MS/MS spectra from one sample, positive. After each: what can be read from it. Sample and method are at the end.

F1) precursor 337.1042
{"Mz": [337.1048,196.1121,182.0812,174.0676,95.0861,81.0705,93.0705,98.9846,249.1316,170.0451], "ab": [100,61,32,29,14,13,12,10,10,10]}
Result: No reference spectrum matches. Formula candidates: C15H17N2O7+ (87% of fragment height). By mass alone: 170.0451 C7H8NO4+, 95.0861 C7H11+, 93.0705 C7H9+, 81.0705 C6H9+. RT 11.6 min.

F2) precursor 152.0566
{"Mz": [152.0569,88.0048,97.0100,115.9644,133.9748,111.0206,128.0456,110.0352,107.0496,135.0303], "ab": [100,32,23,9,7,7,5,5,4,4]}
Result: Best ion formula, uncertain: C5H6N5O+. The call may need more than this one scan. RT 11.6 min.

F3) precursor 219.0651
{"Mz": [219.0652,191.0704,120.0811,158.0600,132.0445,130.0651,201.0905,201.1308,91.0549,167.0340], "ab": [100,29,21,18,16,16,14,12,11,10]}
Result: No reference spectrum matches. Formula: undetermined. Mass differences fit CO to 191.0704. By mass alone: 91.0549 C7H7+. RT 11.7 min.

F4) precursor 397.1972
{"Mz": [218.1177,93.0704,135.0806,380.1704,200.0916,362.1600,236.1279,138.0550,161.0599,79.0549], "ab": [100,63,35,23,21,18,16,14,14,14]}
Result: Likely formula C19H25NO7 ([M+NH4]+, ion C19H29N2O7+). RT 11.7 min.
Peaks:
79.0549 C6H7+
93.0704 C7H9+
135.0806 C9H11O+
138.0550 C7H8NO2+
161.0599 C10H9O2+
200.0916 C9H14NO4+
218.1177 C13H16NO2+
236.1279 C13H18NO3+
362.1600 C19H24NO6+ loss of H2O + NH3
380.1704 C19H26NO7+ loss of NH3

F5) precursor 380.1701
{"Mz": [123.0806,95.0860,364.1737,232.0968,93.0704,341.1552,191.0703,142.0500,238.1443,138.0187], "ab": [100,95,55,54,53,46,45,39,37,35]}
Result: Likely formula C19H25NO7 ([M+H]+, ion C19H26NO7+). RT 11.7 min.
Peaks:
93.0704 C7H9+
95.0860 C7H11+
123.0806 C8H11O+
138.0187 C6H4NO3+
142.0500 C6H8NO3+
191.0703 C11H11O3+
232.0968 C13H14NO3+
238.1443 C13H20NO3+

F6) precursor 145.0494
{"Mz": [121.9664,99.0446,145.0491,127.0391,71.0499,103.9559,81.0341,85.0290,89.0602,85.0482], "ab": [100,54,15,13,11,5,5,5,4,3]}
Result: The ion is C6H9O4+. Some main peaks are unassigned, so the spectrum may be mixed. RT 11.7 min.

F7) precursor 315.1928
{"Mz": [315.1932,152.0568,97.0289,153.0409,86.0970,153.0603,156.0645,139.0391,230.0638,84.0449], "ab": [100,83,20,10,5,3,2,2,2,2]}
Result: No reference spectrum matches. Formula: undetermined. By mass alone: 97.0289 C5H5O2+, 86.0970 C5H12N+. RT 11.7 min.

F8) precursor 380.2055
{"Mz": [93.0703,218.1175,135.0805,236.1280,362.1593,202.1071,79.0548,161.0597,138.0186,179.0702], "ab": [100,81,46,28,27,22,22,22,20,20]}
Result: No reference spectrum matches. Formula candidates: C20H30NO6+ (95% of fragment height). If right, neutral C20H29NO6, [M+H]+. Assuming C20H30NO6+: main product ions: 236.1280 C13H18NO3+, 218.1175 C13H16NO2+, 202.1071 C9H16NO4+, 179.0702 C10H11O3+, 161.0597 C10H9O2+, 138.0186 C6H4NO3+, 135.0805 C9H11O+, 93.0703 C7H9+, 79.0548 C6H7+. RT 11.7 min.

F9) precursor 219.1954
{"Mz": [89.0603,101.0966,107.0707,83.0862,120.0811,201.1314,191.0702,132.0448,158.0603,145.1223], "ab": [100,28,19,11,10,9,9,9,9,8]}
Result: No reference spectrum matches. Formula candidates: C12H27O3+ (47% of fragment height). If right, neutral C12H26O3, [M+H]+. Assuming C12H27O3+: assigned ions: 145.1223 C8H17O2+, 107.0707 C4H11O3+, 101.0966 C6H13O+, 83.0862 C6H11+. RT 11.8 min.

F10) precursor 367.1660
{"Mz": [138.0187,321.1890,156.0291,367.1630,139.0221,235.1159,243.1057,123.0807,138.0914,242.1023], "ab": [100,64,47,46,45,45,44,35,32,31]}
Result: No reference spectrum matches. Formula: undetermined. By mass alone: 138.0914 C8H12NO+, 123.0807 C8H11O+. RT 11.8 min.

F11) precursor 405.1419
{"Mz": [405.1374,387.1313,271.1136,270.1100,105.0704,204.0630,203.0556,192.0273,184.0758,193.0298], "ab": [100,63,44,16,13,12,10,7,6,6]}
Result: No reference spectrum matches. Formula candidates: C21H20F3N2O3+ (96% of fragment height); C16H26N2O8P+ (92% of fragment height). If right, neutral C21H19F3N2O3, [M+H]+. Assuming C21H20F3N2O3+: assigned ions: 387.1313 C21H18F3N2O2+, 193.0298 C10H6FO3+, 192.0273 C7H5F3NO2+, 184.0758 C12H10NO+. Mass differences fit H2O to 387.1313. RT 11.8 min.

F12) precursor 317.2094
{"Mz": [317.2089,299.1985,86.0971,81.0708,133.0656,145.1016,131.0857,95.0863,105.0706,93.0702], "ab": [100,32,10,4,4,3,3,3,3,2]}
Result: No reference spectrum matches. Formula: undetermined. Mass differences fit H2O to 299.1985. By mass alone: 131.0857 C10H11+, 105.0706 C8H9+, 95.0863 C7H11+, 93.0702 C7H9+, 86.0971 C5H12N+. RT 11.8 min.

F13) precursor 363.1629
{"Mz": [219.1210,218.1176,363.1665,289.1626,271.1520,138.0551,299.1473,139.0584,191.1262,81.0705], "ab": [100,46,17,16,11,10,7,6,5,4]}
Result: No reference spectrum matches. Formula: undetermined. Mass differences fit C2H2O3 to 289.1626. By mass alone: 138.0551 C7H8NO2+. RT 11.9 min.

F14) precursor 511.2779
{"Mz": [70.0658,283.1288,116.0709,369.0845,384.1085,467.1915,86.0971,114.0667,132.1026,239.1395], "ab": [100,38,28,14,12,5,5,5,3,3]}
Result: Likely formula C29H38N2O6 ([M+H]+, ion C29H39N2O6+). This scan alone may not settle the call. RT 11.9 min.
Peaks:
70.0658 C4H8N+
86.0971 C5H12N+
116.0709 C5H10NO2+
283.1288 C13H19N2O5+

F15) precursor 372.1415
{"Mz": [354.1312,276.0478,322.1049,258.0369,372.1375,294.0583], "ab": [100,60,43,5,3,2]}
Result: Best ion formula, uncertain: C18H23NNaO6+. This ion alone may not settle the call. RT 11.9 min.
Peaks:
258.0369 C11H9NNaO5+
276.0478 C11H11NNaO6+ loss of C7H12
354.1312 C18H21NNaO5+ loss of H2O

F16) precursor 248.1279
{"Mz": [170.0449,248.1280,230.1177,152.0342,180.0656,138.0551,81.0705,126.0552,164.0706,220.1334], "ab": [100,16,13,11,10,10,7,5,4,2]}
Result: The ion is C14H18NO3+. Some main peaks are unassigned, so the spectrum may be mixed. RT 11.9 min.

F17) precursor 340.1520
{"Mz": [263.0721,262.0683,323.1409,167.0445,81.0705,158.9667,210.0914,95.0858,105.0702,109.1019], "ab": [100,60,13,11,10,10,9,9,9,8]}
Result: The ion is C18H23NNaO4+. This ion alone may not settle the call. Some main peaks are unassigned, so the spectrum may be mixed. RT 12.0 min.

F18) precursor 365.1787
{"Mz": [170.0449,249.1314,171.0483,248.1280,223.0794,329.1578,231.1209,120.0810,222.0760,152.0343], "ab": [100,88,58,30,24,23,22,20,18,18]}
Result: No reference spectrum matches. Formula: undetermined. Mass differences fit 2 H2O to 329.1578. By mass alone: 120.0810 C8H10N+. RT 12.0 min.

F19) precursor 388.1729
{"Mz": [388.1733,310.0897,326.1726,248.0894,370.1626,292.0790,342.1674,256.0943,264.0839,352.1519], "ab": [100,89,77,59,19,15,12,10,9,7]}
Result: Likely formula C19H27NO6 ([M+Na]+, ion C19H27NNaO6+). RT 12.0 min.
Peaks:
248.0894 C11H15NNaO4+
256.0943 C13H15NNaO3+
264.0839 C11H15NNaO5+
292.0790 C12H15NNaO6+ loss of C7H12
326.1726 C18H25NNaO3+ loss of CH2O3
342.1674 C18H25NNaO4+ loss of CH2O2
370.1626 C19H25NNaO5+ loss of H2O
388.1733 precursor
Possible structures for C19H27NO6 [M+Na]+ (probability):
Harzianic acid, CCCC=CC=CC(O)=C1C(=O)C(CC(O)(C(=O)O)C(C)C)N(C)C1=O (44%)
CCCC=CC=CC(O)=C1C(=O)NC(CC(O)(C(=O)O)C(C)CC)C1=O (in silico) (3%)
something else (53%)

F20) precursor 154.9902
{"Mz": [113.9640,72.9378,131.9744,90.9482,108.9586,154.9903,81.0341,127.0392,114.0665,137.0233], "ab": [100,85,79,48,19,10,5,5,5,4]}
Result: Reads as inorganic or metal-containing ion. RT 12.0 min.

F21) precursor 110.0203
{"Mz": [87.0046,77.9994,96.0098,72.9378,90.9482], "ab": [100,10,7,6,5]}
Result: Likely magnesium adduct ion: MgC2H4N3O+. This scan alone may not settle the call. RT 12.0 min.

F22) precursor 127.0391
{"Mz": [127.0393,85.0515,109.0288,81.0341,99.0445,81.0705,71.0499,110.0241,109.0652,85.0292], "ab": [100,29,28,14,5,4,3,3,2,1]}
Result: The ion is C6H7O3+. RT 12.0 min.
Peaks:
71.0499 C4H7O+ loss of C2O2
81.0341 C5H5O+ loss of CH2O2
85.0292 C4H5O2+ loss of C2H2O
99.0445 C5H7O2+ loss of CO
109.0288 C6H5O2+ loss of H2O
127.0393 precursor

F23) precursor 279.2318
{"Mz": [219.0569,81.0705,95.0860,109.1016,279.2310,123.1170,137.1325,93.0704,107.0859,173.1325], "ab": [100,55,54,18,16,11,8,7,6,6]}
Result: The ion is C18H31O2+. RT 12.1 min.
Peaks:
81.0705 C6H9+
93.0704 C7H9+
95.0860 C7H11+
107.0859 C8H11+
109.1016 C8H13+
123.1170 C9H15+
137.1325 C10H17+
279.2310 precursor

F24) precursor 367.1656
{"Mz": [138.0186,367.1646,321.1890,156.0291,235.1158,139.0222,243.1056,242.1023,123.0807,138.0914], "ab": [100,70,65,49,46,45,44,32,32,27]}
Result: Likely formula C21H22N2O4 ([M+H]+, ion C21H23N2O4+). This scan alone may not settle the call. RT 12.2 min.
Peaks:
123.0807 C8H11O+
138.0186 C6H4NO3+
138.0914 C8H12NO+
156.0291 C6H6NO4+
243.1056 C18H13N+•
367.1646 precursor
Possible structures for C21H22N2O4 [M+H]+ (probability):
Speradine a, CC(=O)C1=C(O)C2C3C4C(=O)N(C)c5cccc(c54)CC3C(C)(C)N2C1=O (19%)
something else (81%)

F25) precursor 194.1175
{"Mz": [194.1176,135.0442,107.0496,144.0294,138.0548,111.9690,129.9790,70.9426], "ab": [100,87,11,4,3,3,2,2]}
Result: Tentatively (4-carboxyphenyl)methyl-trimethylazanium, C[N+](C)(C)Cc1ccc(C(=O)O)cc1 or a related isomer (C11H16NO2, [M]+). RT 12.2 min.
Peaks:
107.0496 C7H7O+ loss of C4H9NO
135.0442 C8H7O2+ loss of C3H9N
194.1176 precursor
Possible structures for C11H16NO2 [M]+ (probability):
(4-carboxyphenyl)methyl-trimethylazanium, C[N+](C)(C)Cc1ccc(C(=O)O)cc1 (48%)
(3-carboxyphenyl)methyl-trimethylazanium, C[N+](C)(C)Cc1cccc(C(=O)O)c1 (6%)
something else (46%)

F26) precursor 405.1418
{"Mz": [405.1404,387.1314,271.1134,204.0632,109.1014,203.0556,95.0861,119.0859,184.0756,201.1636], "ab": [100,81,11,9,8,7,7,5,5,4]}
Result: Best ion formula, uncertain: C21H22N2NaO5+. This scan alone may not settle the call. RT 12.2 min.
Peaks:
95.0861 C7H11+
109.1014 C8H13+
119.0859 C9H11+
184.0756 C12H10NO+
204.0632 C9H11NNaO3+
387.1314 C21H20N2NaO4+ loss of H2O
405.1404 precursor

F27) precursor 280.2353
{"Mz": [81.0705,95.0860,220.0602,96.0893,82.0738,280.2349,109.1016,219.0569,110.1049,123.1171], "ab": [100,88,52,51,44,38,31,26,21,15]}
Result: The ion is C18H31O2+. The selected precursor is its M+1 isotope peak. RT 12.2 min.

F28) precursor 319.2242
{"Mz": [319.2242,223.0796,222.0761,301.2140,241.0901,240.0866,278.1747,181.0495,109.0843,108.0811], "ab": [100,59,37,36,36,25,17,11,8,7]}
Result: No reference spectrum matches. Formula: undetermined. Mass differences fit H2O to 301.2140. By mass alone: 108.0811 C7H10N+. RT 12.2 min.

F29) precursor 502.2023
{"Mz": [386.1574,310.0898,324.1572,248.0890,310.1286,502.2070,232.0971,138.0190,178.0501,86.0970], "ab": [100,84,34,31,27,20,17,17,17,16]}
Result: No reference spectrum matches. Formula: undetermined. By mass alone: 86.0970 C5H12N+. RT 12.3 min.

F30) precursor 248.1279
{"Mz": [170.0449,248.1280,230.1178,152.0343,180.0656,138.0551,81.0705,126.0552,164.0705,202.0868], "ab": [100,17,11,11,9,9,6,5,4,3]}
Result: The ion is C14H18NO3+. Some main peaks are unassigned, so the spectrum may be mixed. RT 12.3 min.

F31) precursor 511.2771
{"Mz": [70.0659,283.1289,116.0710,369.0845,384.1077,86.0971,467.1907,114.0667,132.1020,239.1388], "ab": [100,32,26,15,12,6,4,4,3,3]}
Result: Best ion formula, uncertain: C24H39N4O8+. This scan alone may not settle the call. RT 12.3 min.
Peaks:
70.0659 C4H8N+
86.0971 C5H12N+
116.0710 C5H10NO2+
283.1289 C13H19N2O5+

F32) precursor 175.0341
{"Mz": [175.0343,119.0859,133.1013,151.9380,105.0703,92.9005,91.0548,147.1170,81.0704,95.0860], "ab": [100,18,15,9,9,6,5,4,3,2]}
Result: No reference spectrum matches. Formula: undetermined. RT 12.4 min.

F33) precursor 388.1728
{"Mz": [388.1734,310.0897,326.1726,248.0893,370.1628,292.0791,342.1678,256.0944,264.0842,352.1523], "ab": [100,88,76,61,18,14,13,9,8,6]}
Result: Likely formula C19H27NO6 ([M+Na]+, ion C19H27NNaO6+). RT 12.4 min.
Peaks:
248.0893 C11H15NNaO4+
256.0944 C13H15NNaO3+
264.0842 C11H15NNaO5+
292.0791 C12H15NNaO6+ loss of C7H12
326.1726 C18H25NNaO3+ loss of CH2O3
342.1678 C18H25NNaO4+ loss of CH2O2
370.1628 C19H25NNaO5+ loss of H2O
388.1734 precursor
Possible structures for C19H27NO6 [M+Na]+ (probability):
Harzianic acid, CCCC=CC=CC(O)=C1C(=O)C(CC(O)(C(=O)O)C(C)C)N(C)C1=O (44%)
CCCC=CC=CC(O)=C1C(=O)NC(CC(O)(C(=O)O)C(C)CC)C1=O (in silico) (3%)
something else (53%)

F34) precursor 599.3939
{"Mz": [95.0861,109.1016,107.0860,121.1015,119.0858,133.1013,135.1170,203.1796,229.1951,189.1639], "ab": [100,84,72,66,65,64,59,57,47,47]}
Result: Tentatively soyasapogenol B 3-O-beta-glucuronide, CC1(C)CC(O)C2(C)CCC3(C)C(=CCC4C5(C)CCC(OC6OC(C(=O)O)C(O)C(O)C6O)C(C)(CO)C5CCC43C)C2C1 or a related isomer (C36H58O9, [M+H-2H2O]+). RT 12.4 min.
Peaks:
95.0861 C7H11+
107.0860 C8H11+
109.1016 C8H13+
119.0858 C9H11+
121.1015 C9H13+
133.1013 C10H13+
135.1170 C10H15+
189.1639 C14H21+
203.1796 C15H23+
229.1951 C17H25+
Possible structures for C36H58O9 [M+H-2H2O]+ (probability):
soyasapogenol B 3-O-beta-glucuronide, CC1(C)CC(O)C2(C)CCC3(C)C(=CCC4C5(C)CCC(OC6OC(C(=O)O)C(O)C(O)C6O)C(C)(CO)C5CCC43C)C2C1 (24%)
something else (76%)

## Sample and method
Instrument: Q Exactive
Study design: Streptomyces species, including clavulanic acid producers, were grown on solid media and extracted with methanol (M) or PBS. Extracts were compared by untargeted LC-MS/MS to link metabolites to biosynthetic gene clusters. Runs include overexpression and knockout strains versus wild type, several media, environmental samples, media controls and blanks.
Sample: run type: medium control; medium: SY; extract: PBS
Dataset: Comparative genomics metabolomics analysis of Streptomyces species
